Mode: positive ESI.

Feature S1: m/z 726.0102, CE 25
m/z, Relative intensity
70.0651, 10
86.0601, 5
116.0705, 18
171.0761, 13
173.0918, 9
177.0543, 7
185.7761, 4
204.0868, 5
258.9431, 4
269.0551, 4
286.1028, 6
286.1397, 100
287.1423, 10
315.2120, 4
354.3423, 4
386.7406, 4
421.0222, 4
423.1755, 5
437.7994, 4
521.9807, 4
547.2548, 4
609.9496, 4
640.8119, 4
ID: By mass alone: 116.0705 C5H10NO2+, 86.0601 C4H8NO+, 70.0651 C4H8N+.

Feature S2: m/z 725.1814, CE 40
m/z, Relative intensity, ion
70.0652, 12, C4H8N+
86.0600, 7, C4H8NO+
95.9937, 6, 
130.0654, 14, C9H8N+
158.9661, 6, 
176.8325, 6, 
178.2278, 16, 
181.0108, 7, C6H6NaO5+
198.0531, 100, C10H9NNaO2+
198.8848, 5, 
199.0213, 6, C6H8NaO6+
299.8344, 6, 
321.9376, 6, 
339.9998, 6, C5H10NO16+
380.2063, 6, 
471.4380, 6, 
564.5120, 6, 
675.6606, 6, 
ID: Ion formula probably C32H34N2NaO16+. This scan alone may not settle the call. (p = 0.83).
Chance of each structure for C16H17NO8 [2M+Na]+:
Indolylacetylglucuronide, O=C(Cc1c[nH]c2ccccc12)OC1OC(C(=O)O)C(O)C(O)C1O, p=0.26
not listed, p=0.74

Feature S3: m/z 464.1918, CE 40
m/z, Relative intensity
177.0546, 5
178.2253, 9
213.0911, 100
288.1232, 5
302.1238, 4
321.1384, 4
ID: Candidate ion formulas, none certain: C23H30NO9+ 0.53. Assuming C23H30NO9+: peaks explained: 288.1232 C16H18NO4+, 213.0911 C14H13O2+, 177.0546 C10H9O3+.

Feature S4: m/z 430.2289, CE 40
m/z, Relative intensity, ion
59.0492, 9, C3H7O+
87.0443, 16, C4H7O2+
89.0601, 11, C4H9O2+
102.0552, 4, 
103.0393, 100, C4H7O3+
103.0755, 6, C5H11O2+
130.0652, 7, C9H8N+
133.0862, 8, C6H13O3+
147.0654, 5, C6H11O4+
178.2276, 8, 
183.0330, 4, 
188.0386, 9, 
195.0334, 11, 
206.0493, 9, 
211.0647, 4, 
213.0438, 37, 
231.0542, 10, 
232.0284, 10, 
250.0389, 28, 
255.0544, 4, 
268.0492, 9, 
292.0486, 3, 
ID: Ion formula probably C17H36NO11+. (p = 0.57).

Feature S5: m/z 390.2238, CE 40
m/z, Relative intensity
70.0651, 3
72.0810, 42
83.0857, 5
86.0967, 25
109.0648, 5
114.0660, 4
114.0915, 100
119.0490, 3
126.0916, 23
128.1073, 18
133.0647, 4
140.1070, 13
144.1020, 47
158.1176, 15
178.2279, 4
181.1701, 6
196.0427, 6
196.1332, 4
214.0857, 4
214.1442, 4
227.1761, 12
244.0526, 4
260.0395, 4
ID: Candidate ion formulas, none certain: C17H32N3O7+ 0.54. Top candidate: [M+H]+ of C17H31N3O7. Assuming C17H32N3O7+: assigned ions: 227.1761 C12H23N2O2+, 196.1332 C11H18NO2+, 181.1701 C11H21N2+, 158.1176 C8H16NO2+, 144.1020 C7H14NO2+, 140.1070 C8H14NO+, 128.1073 C7H14NO+, 126.0916 C7H12NO+, 114.0915 C6H12NO+, 114.0660 C4H8N3O+, 109.0648 C7H9O+, 86.0967 C5H12N+, 83.0857 C6H11+, 72.0810 C4H10N+.

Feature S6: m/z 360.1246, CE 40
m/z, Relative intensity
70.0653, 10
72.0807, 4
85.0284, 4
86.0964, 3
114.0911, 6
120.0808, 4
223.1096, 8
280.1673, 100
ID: Neutral losses: SO3 to 280.1673. By mass alone: 114.0911 C6H12NO+, 70.0653 C4H8N+. Candidate ion formulas, none certain: C17H23NNaO4S+ 0.08.

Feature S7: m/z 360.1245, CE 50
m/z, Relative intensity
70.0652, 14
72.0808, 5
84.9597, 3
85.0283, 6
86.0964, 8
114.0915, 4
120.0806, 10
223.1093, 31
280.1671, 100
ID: Neutral losses: SO3 to 280.1671. By mass alone: 120.0806 C8H10N+, 86.0964 C5H12N+, 85.0283 C4H5O2+, 70.0652 C4H8N+. Candidate ion formulas, none certain: C17H23NNaO4S+ 0.08.

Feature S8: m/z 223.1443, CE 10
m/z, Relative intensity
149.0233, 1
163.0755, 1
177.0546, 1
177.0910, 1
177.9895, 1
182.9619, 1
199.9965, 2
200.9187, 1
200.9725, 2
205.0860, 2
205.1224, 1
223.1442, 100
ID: Ion formula probably C12H19N2O2+.

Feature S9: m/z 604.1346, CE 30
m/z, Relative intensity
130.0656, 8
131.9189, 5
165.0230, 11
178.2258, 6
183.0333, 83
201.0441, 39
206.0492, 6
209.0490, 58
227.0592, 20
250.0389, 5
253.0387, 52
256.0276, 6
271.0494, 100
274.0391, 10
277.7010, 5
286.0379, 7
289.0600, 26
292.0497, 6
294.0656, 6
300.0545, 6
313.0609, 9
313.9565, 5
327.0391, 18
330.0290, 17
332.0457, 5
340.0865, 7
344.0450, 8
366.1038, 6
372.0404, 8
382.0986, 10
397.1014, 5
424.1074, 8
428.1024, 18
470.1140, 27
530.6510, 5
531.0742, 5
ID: Neutral losses: C6H8O6 to 428.1024. By mass alone: 130.0656 C9H8N+.

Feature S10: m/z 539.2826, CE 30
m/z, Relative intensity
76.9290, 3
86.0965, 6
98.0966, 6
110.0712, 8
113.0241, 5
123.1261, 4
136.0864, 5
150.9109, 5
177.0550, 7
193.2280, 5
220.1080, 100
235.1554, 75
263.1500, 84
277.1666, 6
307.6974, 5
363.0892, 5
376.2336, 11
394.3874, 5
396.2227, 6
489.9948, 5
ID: By mass alone: 110.0712 C5H8N3+, 98.0966 C6H12N+, 86.0965 C5H12N+. Candidate ion formulas, none certain: C24H39N6O8+ 0.09.

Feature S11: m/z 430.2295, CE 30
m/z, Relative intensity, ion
59.0492, 4, C3H7O+
87.0444, 9, C4H7O2+
89.0600, 8, C4H9O2+
103.0393, 100, C4H7O3+
103.0757, 13, C5H11O2+
131.0705, 5, C6H11O3+
133.0863, 9, C6H13O3+
147.0656, 14, C6H11O4+
163.0967, 6, C7H15O4+
191.0918, 4, 
207.1228, 4, C9H19O5+
213.0441, 6, 
231.0544, 3, 
235.1179, 5, C10H19O6+
250.0394, 5, 
255.0544, 4, 
273.0650, 6, 
302.0343, 3, 
ID: Tentatively COC(=O)COCCOCCOCCOCCOCCOCCOCC(=O)O or a related isomer (C17H32O11, [M+NH4]+). (p = 0.51).
Chance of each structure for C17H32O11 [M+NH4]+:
COC(=O)COCCOCCOCCOCCOCCOCCOCC(=O)O, p=0.16
not listed, p=0.84

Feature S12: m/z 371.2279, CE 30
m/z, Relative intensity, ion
89.0599, 100, C4H9O2+
103.0391, 7, C4H7O3+
133.0861, 43, C6H13O3+
145.0860, 7, C7H13O3+
146.0894, 5, 
177.1385, 9, 
178.2258, 5, 
195.0652, 5, C10H11O4+
195.0993, 12, 
195.1494, 5, 
196.0367, 4, 
ID: Ion formula probably C16H35O9+. (p = 0.81).

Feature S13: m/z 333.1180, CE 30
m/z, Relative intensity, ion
67.9795, 3, 
81.8699, 3, 
84.0808, 4, 
85.0285, 4, C4H5O2+
101.0235, 17, C4H5O3+
106.9315, 4, 
109.0647, 9, C7H9O+
111.0803, 9, C7H11O+
115.0754, 3, 
130.0652, 5, 
139.0755, 5, C8H11O2+
141.0184, 8, C6H5O4+
144.9922, 3, 
157.0860, 100, C8H13O3+
175.1121, 5, C12H15O+
178.2271, 10, 
223.9028, 4, 
230.1751, 20, 
309.9010, 10, 
315.2708, 3, 
324.2630, 3, 
ID: Likely formula C14H20O9 ([M+H]+, ion C14H21O9+). (p = 0.72).

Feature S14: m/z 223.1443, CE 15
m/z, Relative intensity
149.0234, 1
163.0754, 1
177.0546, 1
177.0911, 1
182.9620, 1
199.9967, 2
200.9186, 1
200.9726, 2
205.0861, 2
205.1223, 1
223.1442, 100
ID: Ion formula probably C12H19N2O2+.

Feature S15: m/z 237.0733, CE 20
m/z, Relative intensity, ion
104.0704, 1, 
111.0051, 14, C3H4NaO3+
120.0806, 1, 
125.0206, 1, C4H6NaO3+
149.0571, 10, C7H10NaO2+
150.0604, 1, 
169.9327, 1, 
172.9521, 1, 
176.9717, 1, 
177.9670, 2, 
195.9788, 1, 
209.0093, 1, 
210.0045, 1, 
213.0433, 2, 
213.9227, 2, 
213.9921, 1, 
215.0588, 1, 
220.0966, 1, 
231.0538, 1, 
237.0734, 100, C10H14NaO5+ (precursor)
ID: Composition C10H14NaO5+; not identified further. This scan alone may not settle the call. (p = 0.93).

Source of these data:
Source given for the study: Homo sapiens
Study: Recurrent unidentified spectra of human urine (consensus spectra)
